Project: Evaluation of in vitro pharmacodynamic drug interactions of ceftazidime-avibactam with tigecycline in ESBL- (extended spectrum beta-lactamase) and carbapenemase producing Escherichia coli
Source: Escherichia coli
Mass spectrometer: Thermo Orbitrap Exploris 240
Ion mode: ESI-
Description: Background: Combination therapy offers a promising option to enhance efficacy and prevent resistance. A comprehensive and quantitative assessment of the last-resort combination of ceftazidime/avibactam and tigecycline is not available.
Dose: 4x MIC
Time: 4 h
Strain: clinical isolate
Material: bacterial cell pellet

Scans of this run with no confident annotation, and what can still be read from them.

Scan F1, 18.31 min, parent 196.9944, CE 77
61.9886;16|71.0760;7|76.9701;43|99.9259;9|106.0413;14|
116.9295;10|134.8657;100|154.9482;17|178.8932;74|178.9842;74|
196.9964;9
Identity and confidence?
Reads as inorganic or metal-containing ion. The spectrum may be mixed.

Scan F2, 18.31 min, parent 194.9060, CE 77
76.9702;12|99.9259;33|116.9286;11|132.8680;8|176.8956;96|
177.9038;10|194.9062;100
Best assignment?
Reads as inorganic or metal-containing ion.

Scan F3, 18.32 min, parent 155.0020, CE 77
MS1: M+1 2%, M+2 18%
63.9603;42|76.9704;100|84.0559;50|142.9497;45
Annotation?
The ion is C3H7O5S-.

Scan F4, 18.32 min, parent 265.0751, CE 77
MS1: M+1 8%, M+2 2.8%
58.0178;13|59.0139;100 [C2H3O2-]|94.0725;13|96.9601;24 [HO4S-]
What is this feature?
Tentative composition C10H17O6S-.

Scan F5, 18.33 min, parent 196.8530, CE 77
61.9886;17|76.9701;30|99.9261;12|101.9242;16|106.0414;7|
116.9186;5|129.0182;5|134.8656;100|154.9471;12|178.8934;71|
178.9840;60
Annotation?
Reads as inorganic or metal-containing ion. The spectrum may be mixed.

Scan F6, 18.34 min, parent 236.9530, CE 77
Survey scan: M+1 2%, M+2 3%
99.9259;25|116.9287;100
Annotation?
Reads as inorganic or metal-containing ion. This scan alone may not settle the call.

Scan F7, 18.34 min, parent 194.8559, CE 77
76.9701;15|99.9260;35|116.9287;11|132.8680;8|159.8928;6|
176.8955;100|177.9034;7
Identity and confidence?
Reads as inorganic or metal-containing ion. The spectrum may be mixed.

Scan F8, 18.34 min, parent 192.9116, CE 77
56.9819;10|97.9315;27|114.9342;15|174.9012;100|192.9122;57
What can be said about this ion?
Reads as inorganic or metal-containing ion. This scan alone may not settle the call.

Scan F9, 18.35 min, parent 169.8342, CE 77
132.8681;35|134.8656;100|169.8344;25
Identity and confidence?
Reads as inorganic or metal-containing ion. This scan alone may not settle the call.

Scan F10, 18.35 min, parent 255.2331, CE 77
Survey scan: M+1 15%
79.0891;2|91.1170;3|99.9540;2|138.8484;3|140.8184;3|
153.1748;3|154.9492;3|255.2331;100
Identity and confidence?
Tentative composition C16H31O2-.

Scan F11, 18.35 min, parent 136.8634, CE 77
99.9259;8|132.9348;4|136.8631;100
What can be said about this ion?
Reads as inorganic or metal-containing ion. This scan alone may not settle the call. The spectrum may be mixed.

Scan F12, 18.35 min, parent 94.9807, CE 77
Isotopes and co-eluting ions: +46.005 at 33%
68.0146;7|76.9702;100 [CHO2S-]|94.9809;34 [CH3O3S- (precursor)]
Best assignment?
The ion is CH3O3S-. This scan alone may not settle the call.
Possible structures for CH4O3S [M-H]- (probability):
Methanesulfonic acid, CS(=O)(=O)O: 26%
C=S(=O)(O)O: 6%
hydroxymethanesulfinic acid, O=S(O)CO: 3%
not listed: 65%

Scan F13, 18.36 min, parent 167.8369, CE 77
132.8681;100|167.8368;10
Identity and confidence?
Reads as inorganic or metal-containing ion. This scan alone may not settle the call.

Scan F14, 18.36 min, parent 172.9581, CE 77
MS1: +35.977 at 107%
76.9702;21 [CHO2S-]|154.9477;100 [C2H3O4S2-]|172.9584;8 [C2H5O5S2- (precursor)]
Best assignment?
Tentative composition C2H5O5S2-. This scan alone may not settle the call.

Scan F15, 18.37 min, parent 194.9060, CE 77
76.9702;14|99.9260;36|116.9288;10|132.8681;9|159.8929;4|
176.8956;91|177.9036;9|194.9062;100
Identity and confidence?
Reads as inorganic or metal-containing ion.
